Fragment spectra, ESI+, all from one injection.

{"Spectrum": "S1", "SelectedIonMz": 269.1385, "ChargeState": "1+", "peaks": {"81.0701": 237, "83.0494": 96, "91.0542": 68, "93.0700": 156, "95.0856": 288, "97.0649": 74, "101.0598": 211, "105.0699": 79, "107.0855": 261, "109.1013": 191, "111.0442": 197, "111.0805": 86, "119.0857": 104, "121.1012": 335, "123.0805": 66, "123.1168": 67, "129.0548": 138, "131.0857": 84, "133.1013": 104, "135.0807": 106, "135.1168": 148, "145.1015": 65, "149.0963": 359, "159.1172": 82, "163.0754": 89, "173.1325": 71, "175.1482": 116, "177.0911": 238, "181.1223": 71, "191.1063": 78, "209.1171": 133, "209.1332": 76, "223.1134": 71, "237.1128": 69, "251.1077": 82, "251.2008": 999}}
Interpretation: Composition C14H21O5+; not identified further. tR 574 s.
Assigned peaks: 237.1128 = C13H17O4+; 209.1171 = C12H17O3+; 191.1063 = C12H15O2+; 181.1223 = C11H17O2+; 177.0911 = C11H13O2+; 173.1325 = C13H17+; 163.0754 = C10H11O2+; 159.1172 = C12H15+; 149.0963 = C10H13O+; 145.1015 = C11H13+; 135.1168 = C10H15+; 135.0807 = C9H11O+; 133.1013 = C10H13+; 131.0857 = C10H11+; 129.0548 = C6H9O3+; 123.1168 = C9H15+; 123.0805 = C8H11O+; 121.1012 = C9H13+; 119.0857 = C9H11+; 111.0805 = C7H11O+; 111.0442 = C6H7O2+; 109.1013 = C8H13+; 107.0855 = C8H11+; 105.0699 = C8H9+; 101.0598 = C5H9O2+; 97.0649 = C6H9O+; 95.0856 = C7H11+; 93.0700 = C7H9+; 91.0542 = C7H7+; 83.0494 = C5H7O+; 81.0701 = C6H9+

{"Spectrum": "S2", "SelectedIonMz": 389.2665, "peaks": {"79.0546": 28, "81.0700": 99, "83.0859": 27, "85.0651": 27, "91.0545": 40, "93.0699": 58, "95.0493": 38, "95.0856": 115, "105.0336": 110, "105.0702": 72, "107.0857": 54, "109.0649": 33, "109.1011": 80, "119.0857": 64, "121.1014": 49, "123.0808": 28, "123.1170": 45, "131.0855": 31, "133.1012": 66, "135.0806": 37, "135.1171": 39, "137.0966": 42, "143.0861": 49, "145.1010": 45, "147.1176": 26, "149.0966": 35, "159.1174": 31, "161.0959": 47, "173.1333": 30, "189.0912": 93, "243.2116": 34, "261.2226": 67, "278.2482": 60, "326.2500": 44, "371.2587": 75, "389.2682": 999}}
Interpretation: Tentative composition C22H38NaO4+. This ion alone may not settle the call. tR 611 s.
Assigned peaks: 389.2682 = precursor; 243.2116 = C18H27+; 189.0912 = C12H13O2+; 173.1333 = C13H17+; 161.0959 = C11H13O+; 159.1174 = C12H15+; 149.0966 = C10H13O+; 147.1176 = C11H15+; 145.1010 = C11H13+; 143.0861 = C11H11+; 137.0966 = C9H13O+; 135.1171 = C10H15+; 135.0806 = C9H11O+; 133.1012 = C10H13+; 131.0855 = C10H11+; 123.1170 = C9H15+; 123.0808 = C8H11O+; 121.1014 = C9H13+; 119.0857 = C9H11+; 109.1011 = C8H13+; 109.0649 = C7H9O+; 107.0857 = C8H11+; 105.0702 = C8H9+; 105.0336 = C7H5O+; 95.0856 = C7H11+; 95.0493 = C6H7O+; 93.0699 = C7H9+; 91.0545 = C7H7+; 85.0651 = C5H9O+; 83.0859 = C6H11+; 81.0700 = C6H9+; 79.0546 = C6H7+

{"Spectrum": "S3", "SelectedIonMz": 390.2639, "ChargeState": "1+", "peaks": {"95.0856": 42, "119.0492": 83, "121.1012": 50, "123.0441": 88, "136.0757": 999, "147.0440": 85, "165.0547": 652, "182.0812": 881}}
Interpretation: A weak lead: FA 14:1 amide of tyrosine, C23H35NO4, [M+H]+. tR 617 s.
Assigned peaks: 182.0812 = C9H12NO3+; 165.0547 = C9H9O3+; 147.0440 = C9H7O2+; 136.0757 = C8H10NO+; 123.0441 = C7H7O2+; 121.1012 = C9H13+; 119.0492 = C8H7O+; 95.0856 = C7H11+

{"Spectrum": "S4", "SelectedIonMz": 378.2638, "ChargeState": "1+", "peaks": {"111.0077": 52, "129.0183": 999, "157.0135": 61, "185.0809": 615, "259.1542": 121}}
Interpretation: Tentative composition C22H36NO4+. This ion alone may not settle the call. tR 642 s.
Assigned peaks: 185.0809 = C9H13O4+; 129.0183 = C5H5O4+; 111.0077 = C5H3O3+

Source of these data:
Source given for the study: environmental samples
Instrument: Q Exactive
Study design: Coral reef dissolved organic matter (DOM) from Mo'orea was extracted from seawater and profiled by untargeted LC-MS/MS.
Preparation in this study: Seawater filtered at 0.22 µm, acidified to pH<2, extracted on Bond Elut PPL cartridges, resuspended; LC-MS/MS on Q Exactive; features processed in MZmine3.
Setting: coral reef, Mo'orea
Method: Q Exactive LC-MS/MS, PPL extract
Material: seawater DOM (PPL extract)
Project: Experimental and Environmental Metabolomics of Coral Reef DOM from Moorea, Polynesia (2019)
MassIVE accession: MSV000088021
